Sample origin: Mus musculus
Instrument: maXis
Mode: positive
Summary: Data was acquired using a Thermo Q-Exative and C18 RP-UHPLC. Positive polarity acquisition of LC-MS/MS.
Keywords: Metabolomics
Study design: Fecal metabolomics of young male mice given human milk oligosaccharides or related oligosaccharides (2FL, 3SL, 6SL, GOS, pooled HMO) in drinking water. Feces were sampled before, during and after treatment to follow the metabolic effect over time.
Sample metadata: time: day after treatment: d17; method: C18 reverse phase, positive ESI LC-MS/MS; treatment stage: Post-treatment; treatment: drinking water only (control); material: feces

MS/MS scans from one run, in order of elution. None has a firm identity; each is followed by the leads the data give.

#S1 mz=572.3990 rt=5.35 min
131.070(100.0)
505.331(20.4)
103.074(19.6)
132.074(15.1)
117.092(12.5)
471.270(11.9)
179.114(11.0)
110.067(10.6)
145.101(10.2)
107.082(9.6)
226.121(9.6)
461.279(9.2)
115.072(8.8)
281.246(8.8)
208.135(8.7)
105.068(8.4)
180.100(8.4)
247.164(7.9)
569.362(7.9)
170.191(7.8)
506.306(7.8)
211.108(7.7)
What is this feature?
Small ions: 145.101 C11H13+, 117.092 C6H13O2+. No formula scored well. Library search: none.

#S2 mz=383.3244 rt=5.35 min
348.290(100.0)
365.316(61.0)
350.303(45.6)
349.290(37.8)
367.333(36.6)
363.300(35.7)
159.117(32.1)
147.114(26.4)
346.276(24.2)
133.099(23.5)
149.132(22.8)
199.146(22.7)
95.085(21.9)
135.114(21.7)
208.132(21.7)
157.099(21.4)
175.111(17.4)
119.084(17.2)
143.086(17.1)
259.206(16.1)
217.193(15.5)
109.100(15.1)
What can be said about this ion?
Candidate ion formulas, none certain: C22H43N2O3+ (68% of fragment height). Top candidate: [M+H]+ of C22H42N2O3. Under C22H43N2O3+: main product ions: 365.316 C22H41N2O2+, 348.290 C22H38NO2+, 208.132 C12H18NO2+, 199.146 C15H19+, 175.111 C12H15O+, 159.117 C12H15+, 149.132 C11H17+, 143.086 C11H11+, 119.084 C9H11+, 109.100 C8H13+, 95.085 C7H11+. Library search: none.

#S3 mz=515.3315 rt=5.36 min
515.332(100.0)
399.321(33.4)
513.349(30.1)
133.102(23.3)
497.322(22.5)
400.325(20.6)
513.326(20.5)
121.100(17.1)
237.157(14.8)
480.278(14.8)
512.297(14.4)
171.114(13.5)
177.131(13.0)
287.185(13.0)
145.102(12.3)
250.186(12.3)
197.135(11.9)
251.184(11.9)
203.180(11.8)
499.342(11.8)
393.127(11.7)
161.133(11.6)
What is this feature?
Ion formula probably C26H47N2O8+. This scan alone may not settle the call.

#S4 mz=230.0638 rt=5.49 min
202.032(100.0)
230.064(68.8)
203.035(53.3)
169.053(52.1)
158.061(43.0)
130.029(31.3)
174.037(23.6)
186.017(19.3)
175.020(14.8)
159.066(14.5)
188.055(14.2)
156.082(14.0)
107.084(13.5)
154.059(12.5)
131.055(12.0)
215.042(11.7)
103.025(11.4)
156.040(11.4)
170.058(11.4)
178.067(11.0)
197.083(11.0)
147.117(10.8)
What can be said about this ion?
C13H12NOS+; most likely C13H11NOS as [M+H]+. No structure assigned. This scan alone may not settle the call. (p = 0.72).
Peak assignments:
m/z 156.082 C11H10N+ (loss of C2H2OS)
m/z 158.061 C10H8NO+ (loss of C3H4S)
m/z 174.037 C10H8NS+ (loss of C3H4O)
m/z 175.020 C10H7OS+ (loss of C3H5N)
m/z 202.032 C11H8NOS+ (loss of C2H4)
m/z 230.064 C13H12NOS+ (precursor)

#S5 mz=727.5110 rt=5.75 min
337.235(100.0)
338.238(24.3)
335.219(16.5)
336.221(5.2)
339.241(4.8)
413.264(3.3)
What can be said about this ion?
Ion formula probably C42H72NaO8+. (p = 0.65)

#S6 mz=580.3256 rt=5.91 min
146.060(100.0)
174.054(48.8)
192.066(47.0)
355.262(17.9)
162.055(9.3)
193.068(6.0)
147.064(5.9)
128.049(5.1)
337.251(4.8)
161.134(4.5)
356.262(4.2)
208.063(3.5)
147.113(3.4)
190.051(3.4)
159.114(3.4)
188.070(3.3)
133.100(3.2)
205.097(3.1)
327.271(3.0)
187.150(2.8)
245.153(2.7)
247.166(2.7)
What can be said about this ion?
Small ions: 128.049 C9H6N+. Candidate ion formulas, none certain: C29H51NNaO7S+ (100% of fragment height). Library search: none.

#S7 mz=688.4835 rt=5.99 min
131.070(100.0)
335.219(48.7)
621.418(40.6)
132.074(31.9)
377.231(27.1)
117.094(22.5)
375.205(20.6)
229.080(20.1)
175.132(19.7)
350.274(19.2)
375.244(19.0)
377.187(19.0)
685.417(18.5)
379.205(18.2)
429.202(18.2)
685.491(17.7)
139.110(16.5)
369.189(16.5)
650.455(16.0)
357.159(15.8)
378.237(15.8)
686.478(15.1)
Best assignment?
Ion formula probably C33H70NO13+. This ion alone may not settle the call.

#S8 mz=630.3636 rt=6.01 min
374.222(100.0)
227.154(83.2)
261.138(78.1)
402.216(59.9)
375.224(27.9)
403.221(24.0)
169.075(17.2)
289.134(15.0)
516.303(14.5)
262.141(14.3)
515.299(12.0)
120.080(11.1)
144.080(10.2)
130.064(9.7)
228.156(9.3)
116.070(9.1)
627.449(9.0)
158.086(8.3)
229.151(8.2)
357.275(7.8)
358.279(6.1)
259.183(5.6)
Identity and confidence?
Small ions: 144.080 C10H10N+, 130.064 C9H8N+, 120.080 C8H10N+, 116.070 C5H10NO2+. No formula scored well. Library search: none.

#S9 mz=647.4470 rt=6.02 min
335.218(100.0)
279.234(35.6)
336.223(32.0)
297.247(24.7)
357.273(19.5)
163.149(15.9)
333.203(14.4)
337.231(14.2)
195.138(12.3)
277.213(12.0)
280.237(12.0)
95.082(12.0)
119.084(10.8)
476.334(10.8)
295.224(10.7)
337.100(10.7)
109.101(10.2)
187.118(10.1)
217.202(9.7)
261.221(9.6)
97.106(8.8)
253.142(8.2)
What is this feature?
Ion formula probably C36H64NaO8+. This scan alone may not settle the call. (p = 0.79).
Peak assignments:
m/z 109.101 C8H13+
m/z 119.084 C9H11+
m/z 163.149 C12H19+
m/z 195.138 C12H19O2+
m/z 261.221 C18H29O+
m/z 277.213 C16H30NaO2+
m/z 335.218 C18H32NaO4+
m/z 357.273 C22H38NaO2+

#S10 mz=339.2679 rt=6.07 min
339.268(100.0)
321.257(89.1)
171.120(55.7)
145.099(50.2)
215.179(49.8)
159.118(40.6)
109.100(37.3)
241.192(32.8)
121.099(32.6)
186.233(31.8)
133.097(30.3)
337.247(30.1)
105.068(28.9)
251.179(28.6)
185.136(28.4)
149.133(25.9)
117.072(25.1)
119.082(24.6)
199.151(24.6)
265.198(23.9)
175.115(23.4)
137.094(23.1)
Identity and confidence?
Ion formula probably C24H35O+. Some main peaks are unassigned, so the spectrum may be mixed.

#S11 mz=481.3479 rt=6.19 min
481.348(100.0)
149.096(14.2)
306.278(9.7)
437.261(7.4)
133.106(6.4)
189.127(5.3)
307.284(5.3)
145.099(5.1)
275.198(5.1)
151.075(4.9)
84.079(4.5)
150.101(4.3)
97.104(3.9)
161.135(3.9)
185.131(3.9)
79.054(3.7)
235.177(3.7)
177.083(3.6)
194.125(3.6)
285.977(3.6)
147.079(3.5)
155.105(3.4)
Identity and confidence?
Small ions: 84.079 C5H10N+, 79.054 C6H7+. Possible markers: 84.079 (lysine or pipecolate immonium). No formula scored well. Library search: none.

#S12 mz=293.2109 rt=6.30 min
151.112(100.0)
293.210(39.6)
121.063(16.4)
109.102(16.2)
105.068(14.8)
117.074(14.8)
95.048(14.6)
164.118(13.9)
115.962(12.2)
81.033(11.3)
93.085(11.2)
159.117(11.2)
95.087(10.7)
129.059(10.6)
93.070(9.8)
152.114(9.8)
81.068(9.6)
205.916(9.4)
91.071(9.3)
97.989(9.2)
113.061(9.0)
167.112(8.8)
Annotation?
Ion formula probably C18H29O3+. (p = 0.83).
Peak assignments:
m/z 81.033 C5H5O+
m/z 93.070 C7H9+
m/z 95.048 C6H7O+ (loss of C12H22O2)
m/z 109.102 C8H13+ (loss of C10H16O3)
m/z 121.063 C8H9O+ (loss of C10H20O2)
m/z 151.112 C10H15O+ (loss of C8H14O2)
m/z 159.117 C12H15+ (loss of C6H14O3)
m/z 293.210 C18H29O3+ (precursor)
Ranked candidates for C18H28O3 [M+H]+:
colnelenic acid, CCC=CCC=CC=COC=CCCCCCCC(=O)O, p=5%
Mueggelone, CCC=CCC1OC1C=CC1CCCCCCCC(=O)O1, p=4%
none of these, p=91%

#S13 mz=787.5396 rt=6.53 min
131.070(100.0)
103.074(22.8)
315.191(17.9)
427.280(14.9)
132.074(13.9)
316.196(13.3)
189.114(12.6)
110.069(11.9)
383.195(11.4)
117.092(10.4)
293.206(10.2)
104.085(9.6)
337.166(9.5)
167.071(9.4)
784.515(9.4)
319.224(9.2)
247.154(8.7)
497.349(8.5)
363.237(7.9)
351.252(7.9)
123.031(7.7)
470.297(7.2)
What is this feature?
Small ions: 117.092 C6H13O2+. No formula scored well. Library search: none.

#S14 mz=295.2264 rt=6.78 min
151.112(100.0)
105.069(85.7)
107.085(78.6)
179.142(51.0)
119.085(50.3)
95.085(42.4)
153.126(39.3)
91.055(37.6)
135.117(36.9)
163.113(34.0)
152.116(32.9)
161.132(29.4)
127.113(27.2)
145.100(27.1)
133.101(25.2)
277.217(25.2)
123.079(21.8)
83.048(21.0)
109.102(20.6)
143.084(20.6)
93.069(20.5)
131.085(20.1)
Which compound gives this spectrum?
C18H31O3+; most likely C18H30O3 as [M+H]+. No structure assigned. (p = 0.79).
Peak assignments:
m/z 83.048 C5H7O+
m/z 91.055 C7H7+
m/z 93.069 C7H9+
m/z 95.085 C7H11+
m/z 105.069 C8H9+ (loss of C10H22O3)
m/z 107.085 C8H11+ (loss of C10H20O3)
m/z 109.102 C8H13+ (loss of C10H18O3)
m/z 119.085 C9H11+ (loss of C9H20O3)
m/z 131.085 C10H11+ (loss of C8H20O3)
m/z 133.101 C10H13+ (loss of C8H18O3)
m/z 135.117 C10H15+ (loss of C8H16O3)
m/z 145.100 C11H13+ (loss of C7H18O3)
m/z 151.112 C10H15O+ (loss of C8H16O2)
m/z 161.132 C12H17+ (loss of C6H14O3)
m/z 179.142 C12H19O+ (loss of C6H12O2)
m/z 277.217 C18H29O2+ (loss of H2O)

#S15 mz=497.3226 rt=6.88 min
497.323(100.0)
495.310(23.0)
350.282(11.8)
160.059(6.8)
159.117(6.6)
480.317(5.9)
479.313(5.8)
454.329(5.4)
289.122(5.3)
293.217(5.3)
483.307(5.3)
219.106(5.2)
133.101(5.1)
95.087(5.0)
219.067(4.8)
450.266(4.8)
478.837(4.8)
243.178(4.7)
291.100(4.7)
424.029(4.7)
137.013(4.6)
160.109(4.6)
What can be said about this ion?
Precursor loses H2O to 479.313. Small ions: 159.117 C12H15+, 133.101 C10H13+. No formula scored well. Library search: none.

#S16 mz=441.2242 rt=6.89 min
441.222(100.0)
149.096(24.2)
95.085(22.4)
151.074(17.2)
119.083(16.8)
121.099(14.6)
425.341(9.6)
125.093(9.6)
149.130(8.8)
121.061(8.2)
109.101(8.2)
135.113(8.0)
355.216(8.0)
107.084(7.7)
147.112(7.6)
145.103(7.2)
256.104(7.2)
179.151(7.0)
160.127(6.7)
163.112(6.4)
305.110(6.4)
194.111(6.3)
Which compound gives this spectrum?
Ion formula probably C24H34NaO6+. (p = 0.88).
Peak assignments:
m/z 95.085 C7H11+
m/z 109.101 C8H13+
m/z 125.093 C6H14NaO+
m/z 149.096 C10H13O+
m/z 151.074 C9H11O2+
m/z 163.112 C11H15O+
m/z 441.222 C24H34NaO6+ (precursor)

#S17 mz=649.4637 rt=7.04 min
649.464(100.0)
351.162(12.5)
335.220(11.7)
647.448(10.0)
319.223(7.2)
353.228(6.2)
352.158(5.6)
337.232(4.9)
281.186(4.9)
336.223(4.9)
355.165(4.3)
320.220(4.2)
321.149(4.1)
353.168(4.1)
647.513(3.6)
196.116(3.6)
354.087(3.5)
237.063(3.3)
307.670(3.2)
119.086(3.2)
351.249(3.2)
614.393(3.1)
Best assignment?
Small ions: 119.086 C9H11+. No formula scored well. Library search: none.

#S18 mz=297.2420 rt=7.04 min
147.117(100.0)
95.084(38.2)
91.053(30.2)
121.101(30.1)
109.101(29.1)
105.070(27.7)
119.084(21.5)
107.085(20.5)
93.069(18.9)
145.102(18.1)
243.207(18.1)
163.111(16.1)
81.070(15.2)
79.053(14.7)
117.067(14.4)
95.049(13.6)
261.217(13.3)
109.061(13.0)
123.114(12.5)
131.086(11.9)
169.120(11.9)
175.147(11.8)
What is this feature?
C18H33O3+; most likely C18H32O3 as [M+H]+. No structure assigned. (p = 0.76).
Peak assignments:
m/z 79.053 C6H7+
m/z 81.070 C6H9+
m/z 93.069 C7H9+
m/z 95.049 C6H7O+
m/z 105.070 C8H9+ (loss of C10H24O3)
m/z 107.085 C8H11+ (loss of C10H22O3)
m/z 109.101 C8H13+ (loss of C10H20O3)
m/z 119.084 C9H11+ (loss of C9H22O3)
m/z 121.101 C9H13+ (loss of C9H20O3)
m/z 131.086 C10H11+ (loss of C8H22O3)
m/z 145.102 C11H13+ (loss of C7H20O3)
m/z 147.117 C11H15+ (loss of C7H18O3)
m/z 163.111 C11H15O+ (loss of C7H18O2)

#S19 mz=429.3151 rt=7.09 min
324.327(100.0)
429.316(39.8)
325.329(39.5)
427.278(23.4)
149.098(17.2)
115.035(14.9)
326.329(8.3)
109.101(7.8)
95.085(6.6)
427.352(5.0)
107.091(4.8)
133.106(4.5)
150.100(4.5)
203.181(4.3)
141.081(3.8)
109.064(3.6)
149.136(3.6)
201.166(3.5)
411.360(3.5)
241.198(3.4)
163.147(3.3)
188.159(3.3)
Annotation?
Small ions: 109.101 C8H13+, 95.085 C7H11+. No formula scored well. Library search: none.

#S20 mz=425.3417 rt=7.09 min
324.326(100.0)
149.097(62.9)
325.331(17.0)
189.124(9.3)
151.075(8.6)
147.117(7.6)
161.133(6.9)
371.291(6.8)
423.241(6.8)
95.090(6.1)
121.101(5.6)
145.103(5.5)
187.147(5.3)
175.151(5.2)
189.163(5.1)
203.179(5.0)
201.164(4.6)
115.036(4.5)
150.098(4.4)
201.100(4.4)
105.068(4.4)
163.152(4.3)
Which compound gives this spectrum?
Ion formula probably C29H45O2+. This scan alone may not settle the call. Some main peaks are unassigned, so the spectrum may be mixed.

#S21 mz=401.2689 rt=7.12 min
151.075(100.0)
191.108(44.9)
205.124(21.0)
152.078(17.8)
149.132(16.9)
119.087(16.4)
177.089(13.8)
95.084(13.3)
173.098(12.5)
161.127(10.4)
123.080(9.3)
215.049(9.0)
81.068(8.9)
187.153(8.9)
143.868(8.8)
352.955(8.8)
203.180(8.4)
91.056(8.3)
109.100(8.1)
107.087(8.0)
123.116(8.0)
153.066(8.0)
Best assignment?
C25H37O4+; most likely C25H36O4 as [M+H]+. No structure assigned.

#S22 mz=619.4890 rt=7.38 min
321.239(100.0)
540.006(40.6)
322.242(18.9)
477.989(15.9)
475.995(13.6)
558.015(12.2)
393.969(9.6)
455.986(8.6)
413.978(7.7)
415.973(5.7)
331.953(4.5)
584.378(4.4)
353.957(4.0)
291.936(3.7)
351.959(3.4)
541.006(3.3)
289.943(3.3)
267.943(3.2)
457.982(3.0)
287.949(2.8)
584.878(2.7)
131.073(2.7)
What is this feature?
Ion formula C36H68NaO6+; adduct and structure open.
